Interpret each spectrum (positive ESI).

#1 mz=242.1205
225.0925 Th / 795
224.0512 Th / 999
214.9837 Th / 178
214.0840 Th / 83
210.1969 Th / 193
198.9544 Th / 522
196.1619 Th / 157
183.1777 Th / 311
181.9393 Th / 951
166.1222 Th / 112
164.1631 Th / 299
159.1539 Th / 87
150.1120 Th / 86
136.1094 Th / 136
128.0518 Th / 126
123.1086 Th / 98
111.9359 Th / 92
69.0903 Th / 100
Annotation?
Ion formula probably C12H20NO2S+. This scan alone may not settle the call. Much of the strong signal is not assigned to this ion. Retention 7.2 min.

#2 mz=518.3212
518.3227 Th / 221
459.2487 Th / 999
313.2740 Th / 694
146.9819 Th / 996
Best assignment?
A weak lead: LPC 16:0, C24H50NO7P, [M+Na]+. Retention 7.2 min.
Fragment ions: 146.9819 C2H5NaO4P+ | 313.2740 C19H37O3+ | 459.2487 C21H41NaO7P+ (loss of C3H9N) | 518.3227 C24H50NNaO7P+ (precursor)

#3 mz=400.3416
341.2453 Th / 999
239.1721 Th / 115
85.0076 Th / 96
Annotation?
The ion is C23H46NO4+. This scan alone may not settle the call. Much of the strong signal is not assigned to this ion. Retention 7.2 min.

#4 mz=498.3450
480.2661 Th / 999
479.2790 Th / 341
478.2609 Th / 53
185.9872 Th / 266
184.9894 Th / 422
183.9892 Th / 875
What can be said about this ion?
Ion formula probably C24H51NO7P+. What was isolated is the M+2 isotope of that ion. Retention 7.3 min.

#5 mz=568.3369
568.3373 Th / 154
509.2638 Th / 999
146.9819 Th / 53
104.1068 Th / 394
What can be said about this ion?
Likely formula C28H52NO7P ([M+Na]+, ion C28H52NNaO7P+). Retention 7.3 min.
Fragment ions: 104.1068 C5H14NO+ | 146.9819 C2H5NaO4P+ | 509.2638 C25H43NaO7P+ (loss of C3H9N) | 568.3373 C28H52NNaO7P+ (precursor)

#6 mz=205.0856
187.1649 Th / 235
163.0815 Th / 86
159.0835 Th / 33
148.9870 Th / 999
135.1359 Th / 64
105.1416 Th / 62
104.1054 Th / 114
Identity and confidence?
Ion formula probably C12H13O3+. This scan alone may not settle the call. Much of the strong signal is not assigned to this ion. Retention 7.3 min.

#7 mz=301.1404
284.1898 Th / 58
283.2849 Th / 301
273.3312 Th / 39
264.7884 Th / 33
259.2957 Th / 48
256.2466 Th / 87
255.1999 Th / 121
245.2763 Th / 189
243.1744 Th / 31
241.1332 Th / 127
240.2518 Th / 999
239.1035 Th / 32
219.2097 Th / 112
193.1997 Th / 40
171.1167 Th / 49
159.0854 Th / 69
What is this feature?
The ion is C16H22NaO4+. This ion alone may not settle the call. Retention 7.3 min.

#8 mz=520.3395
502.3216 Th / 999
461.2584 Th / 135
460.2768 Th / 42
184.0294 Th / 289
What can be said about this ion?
Ion formula probably C26H51NO7P+. Retention 7.4 min.

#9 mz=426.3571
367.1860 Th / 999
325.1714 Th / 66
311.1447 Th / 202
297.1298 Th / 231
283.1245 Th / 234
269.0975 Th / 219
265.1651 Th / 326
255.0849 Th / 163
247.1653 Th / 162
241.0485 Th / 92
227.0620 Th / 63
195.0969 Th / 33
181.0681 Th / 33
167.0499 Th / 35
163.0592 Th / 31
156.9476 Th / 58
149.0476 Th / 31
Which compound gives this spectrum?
The ion is C25H48NO4+. This scan alone may not settle the call. Much of the strong signal is not assigned to this ion. Retention 7.4 min.

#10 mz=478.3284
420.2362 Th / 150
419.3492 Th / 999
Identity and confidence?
Ion formula probably C24H49NO6P+. Much of the strong signal is not assigned to this ion. Retention 7.5 min.

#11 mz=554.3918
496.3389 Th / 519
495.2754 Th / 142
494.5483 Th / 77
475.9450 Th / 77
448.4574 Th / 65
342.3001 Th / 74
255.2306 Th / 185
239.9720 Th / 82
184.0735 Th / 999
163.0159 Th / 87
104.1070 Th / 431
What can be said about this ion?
Ion formula probably C26H57N3O7P+. This scan alone may not settle the call. Retention 7.5 min.
Fragment ions: 104.1070 C5H14NO+ | 163.0159 C5H8O4P+ | 184.0735 C5H15NO4P+ | 342.3001 C20H40NO3+ | 496.3389 C24H51NO7P+ (loss of C2H6N2)

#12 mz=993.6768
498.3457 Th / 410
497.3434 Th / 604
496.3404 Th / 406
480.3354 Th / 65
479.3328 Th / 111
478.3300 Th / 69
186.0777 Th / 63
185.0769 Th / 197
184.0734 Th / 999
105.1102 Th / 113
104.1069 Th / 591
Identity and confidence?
Ion formula probably C48H101N2O14P2+. What was isolated is the M+2 isotope of that ion. Retention 7.5 min.

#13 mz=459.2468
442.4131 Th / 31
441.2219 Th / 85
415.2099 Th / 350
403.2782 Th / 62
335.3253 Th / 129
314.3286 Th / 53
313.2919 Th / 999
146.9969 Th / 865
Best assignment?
Ion formula probably C21H41NaO7P+. This scan alone may not settle the call. Retention 7.6 min.

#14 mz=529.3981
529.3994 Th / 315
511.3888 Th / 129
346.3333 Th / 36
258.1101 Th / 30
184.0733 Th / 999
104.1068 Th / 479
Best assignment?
Losses from the precursor: H2O to 511.3888. Formula candidates: C32H53N2O4+ (score 0.73, explains 89%); C25H58N2O7P+ (score 0.25, explains 100%). If right, neutral C32H52N2O4, [M+H]+. If C32H53N2O4+: assigned ions: 511.3888 C32H51N2O3+, 104.1068 C5H14NO+. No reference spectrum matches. Retention 7.7 min.

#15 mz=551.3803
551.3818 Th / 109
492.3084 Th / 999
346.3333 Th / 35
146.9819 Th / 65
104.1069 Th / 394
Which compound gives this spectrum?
Losses from the precursor: C3H9N to 492.3084. By mass alone: 104.1069 C5H14NO+. Commonly read as 104.1069 (choline), though other structures fit. No confident formula. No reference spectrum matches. Retention 7.7 min.

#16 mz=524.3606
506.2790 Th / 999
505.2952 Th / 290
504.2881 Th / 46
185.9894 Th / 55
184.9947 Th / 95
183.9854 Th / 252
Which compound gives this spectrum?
Ion formula probably C26H53NO7P+. What was isolated is the M+2 isotope of that ion. Retention 7.7 min.

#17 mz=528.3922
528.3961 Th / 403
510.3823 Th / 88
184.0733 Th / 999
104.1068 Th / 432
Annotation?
By mass alone: 104.1068 C5H14NO+. Commonly read as 104.1068 (choline), though other structures fit. Formula candidates: C28H55N3O4P+ (score 0.09, explains 87%). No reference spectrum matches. Retention 7.7 min.

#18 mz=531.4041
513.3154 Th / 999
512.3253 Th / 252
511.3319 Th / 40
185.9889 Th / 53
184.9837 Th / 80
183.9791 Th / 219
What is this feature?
Ion formula probably C33H55O5+. This scan alone may not settle the call. Much of the strong signal is not assigned to this ion. Retention 7.8 min.

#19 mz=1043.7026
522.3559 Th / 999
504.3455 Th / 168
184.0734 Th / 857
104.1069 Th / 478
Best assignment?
The ion is C52H105N2O14P2+. Retention 7.8 min.
Fragment ions: 104.1069 C5H14NO+ | 184.0734 C5H15NO4P+

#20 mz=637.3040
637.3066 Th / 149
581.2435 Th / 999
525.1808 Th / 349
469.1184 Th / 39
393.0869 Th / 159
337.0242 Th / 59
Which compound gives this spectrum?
Ion formula probably C33H51O8P2+. This ion alone may not settle the call. Retention 7.8 min.
Fragment ions: 337.0242 C11H15O8P2+ | 393.0869 C15H23O8P2+ | 525.1808 C25H35O8P2+ | 581.2435 C29H43O8P2+ (loss of C4H8) | 637.3066 C33H51O8P2+ (precursor)

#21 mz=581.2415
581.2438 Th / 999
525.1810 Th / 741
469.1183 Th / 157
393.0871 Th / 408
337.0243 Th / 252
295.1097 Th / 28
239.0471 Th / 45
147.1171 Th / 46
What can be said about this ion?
Losses from the precursor: C4H8 to 525.1810. By mass alone: 147.1171 C11H15+. Formula candidates: C29H43O8P2+ (score 0.17, explains 100%). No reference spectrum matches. Retention 7.9 min.

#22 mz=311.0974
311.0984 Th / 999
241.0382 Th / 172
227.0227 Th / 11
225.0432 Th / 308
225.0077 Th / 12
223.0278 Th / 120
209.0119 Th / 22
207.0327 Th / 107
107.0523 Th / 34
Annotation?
Likely siloxane background ion. Retention 8.2 min.

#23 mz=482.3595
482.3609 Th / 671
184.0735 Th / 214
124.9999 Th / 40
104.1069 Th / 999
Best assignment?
Likely the lipid LPC O-16:0 (C24H52NO6P, [M+H]+). Retention 8.2 min.
Fragment ions: 104.1069 C5H14NO+ | 124.9999 C2H6O4P+ | 184.0735 C5H15NO4P+ | 482.3609 C24H53NO6P+ (precursor)

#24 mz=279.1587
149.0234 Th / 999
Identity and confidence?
Likely formula C16H22O4 ([M+H]+, ion C16H23O4+). Retention 8.4 min.
Fragment ions: 149.0234 C8H5O3+
Ranked candidates for C16H22O4 [M+H]+: Dibutyl phthalate, CCCCOC(=O)c1ccccc1C(=O)OCCCC (30%) | Diisobutyl phthalate, CC(C)COC(=O)c1ccccc1C(=O)OCC(C)C (8%) | MEHP, CCCCC(CC)COC(=O)c1ccccc1C(=O)O (5%) | Octyl hydrogen phthalate, CCCCCCCCOC(=O)c1ccccc1C(=O)O (5%) | not listed (52%)

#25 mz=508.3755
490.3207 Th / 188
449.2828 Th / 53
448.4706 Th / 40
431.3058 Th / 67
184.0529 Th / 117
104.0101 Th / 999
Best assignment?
Ion formula probably C26H55NO6P+. Retention 8.4 min.

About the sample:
Sample origin: Homo sapiens
Acquired on: LTQ Velos ETD
Study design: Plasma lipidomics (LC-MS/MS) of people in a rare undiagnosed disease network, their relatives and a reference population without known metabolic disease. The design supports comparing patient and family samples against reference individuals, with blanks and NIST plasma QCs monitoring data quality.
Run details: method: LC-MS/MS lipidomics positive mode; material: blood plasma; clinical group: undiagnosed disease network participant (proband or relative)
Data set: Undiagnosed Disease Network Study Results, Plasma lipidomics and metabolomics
